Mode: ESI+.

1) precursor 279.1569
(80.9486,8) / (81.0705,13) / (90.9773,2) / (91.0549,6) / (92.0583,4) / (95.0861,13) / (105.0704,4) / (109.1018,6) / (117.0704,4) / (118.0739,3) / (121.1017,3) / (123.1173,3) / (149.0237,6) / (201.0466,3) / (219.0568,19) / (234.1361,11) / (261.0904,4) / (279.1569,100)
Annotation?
The ion is C14H24NaO4+. This ion alone may not settle the call. Elutes at 7.2 min.

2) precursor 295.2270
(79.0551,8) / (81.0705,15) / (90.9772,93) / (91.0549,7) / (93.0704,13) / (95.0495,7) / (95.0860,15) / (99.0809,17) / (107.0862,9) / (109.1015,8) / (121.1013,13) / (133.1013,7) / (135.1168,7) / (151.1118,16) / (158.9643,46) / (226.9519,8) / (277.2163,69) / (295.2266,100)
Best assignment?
Mass differences fit H2O to 277.2163. The ion is C18H31O3+. Elutes at 6.8 min.

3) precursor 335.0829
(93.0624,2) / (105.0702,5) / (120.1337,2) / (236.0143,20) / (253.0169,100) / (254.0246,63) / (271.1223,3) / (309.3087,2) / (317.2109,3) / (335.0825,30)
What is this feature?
Candidate ion formulas, none certain: C13H20ClN2O4S+ (70% of fragment height). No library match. Elutes at 7.0 min.

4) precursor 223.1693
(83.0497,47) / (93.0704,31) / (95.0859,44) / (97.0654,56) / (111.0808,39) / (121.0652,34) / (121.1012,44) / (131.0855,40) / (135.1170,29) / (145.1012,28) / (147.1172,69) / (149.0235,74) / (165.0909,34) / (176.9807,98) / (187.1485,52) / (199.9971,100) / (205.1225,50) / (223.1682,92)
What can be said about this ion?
Mass differences fit 2 H2O to 187.1485. By mass alone: 147.1172 C11H15+, 121.1012 C9H13+, 97.0654 C6H9O+, 95.0859 C7H11+, 83.0497 C5H7O+. No confident formula. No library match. Elutes at 7.5 min.

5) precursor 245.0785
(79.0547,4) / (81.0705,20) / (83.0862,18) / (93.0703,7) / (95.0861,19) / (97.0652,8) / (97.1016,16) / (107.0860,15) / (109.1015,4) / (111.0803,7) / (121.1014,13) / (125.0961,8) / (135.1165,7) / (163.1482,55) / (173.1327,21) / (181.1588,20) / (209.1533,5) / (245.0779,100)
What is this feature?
By mass alone: 121.1014 C9H13+, 107.0860 C8H11+, 95.0861 C7H11+, 83.0862 C6H11+, 81.0705 C6H9+. No confident formula. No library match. Elutes at 7.3 min.

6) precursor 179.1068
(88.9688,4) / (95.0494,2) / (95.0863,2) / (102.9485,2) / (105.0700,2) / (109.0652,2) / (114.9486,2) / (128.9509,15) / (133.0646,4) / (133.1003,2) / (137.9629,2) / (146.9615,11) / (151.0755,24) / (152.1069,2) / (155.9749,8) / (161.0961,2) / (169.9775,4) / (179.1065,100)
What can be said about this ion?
Mass differences fit C2H4 to 151.0755, C2H6O to 133.0646. Likely formula C11H14O2 ([M+H]+, ion C11H15O2+). Elutes at 7.4 min.

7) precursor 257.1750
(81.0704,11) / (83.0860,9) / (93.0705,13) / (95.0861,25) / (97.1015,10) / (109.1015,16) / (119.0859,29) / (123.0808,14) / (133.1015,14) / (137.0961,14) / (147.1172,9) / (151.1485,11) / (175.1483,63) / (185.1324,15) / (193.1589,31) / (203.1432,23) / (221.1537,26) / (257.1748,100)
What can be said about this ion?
Mass differences fit 2 H2O to 221.1537, 3 H2O to 203.1432, CH2O2 + H2O to 193.1589. A weak lead: FA 14:2;O2, C14H24O4, [M+H]+. Elutes at 7.2 min.

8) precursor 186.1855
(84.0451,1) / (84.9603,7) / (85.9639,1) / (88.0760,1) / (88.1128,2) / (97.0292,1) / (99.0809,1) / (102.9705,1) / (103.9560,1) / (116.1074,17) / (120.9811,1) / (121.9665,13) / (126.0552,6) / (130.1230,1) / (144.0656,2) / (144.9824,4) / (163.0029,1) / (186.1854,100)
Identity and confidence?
Tentative composition C11H24NO+. Elutes at 7.2 min.

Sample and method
Species: Mus musculus
Mass spectrometer: Q Exactive
Study design: Non-targeted metabolomics of mouse fecal and plasma samples from a prebiotic (inulin) feeding study.
Preparation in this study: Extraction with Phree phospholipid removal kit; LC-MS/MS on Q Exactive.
Sample: treatment: inulin prebiotic; material: plasma; extract: Phree phospholipid removal kit
Title: Plasma and Fecal Samples
MassIVE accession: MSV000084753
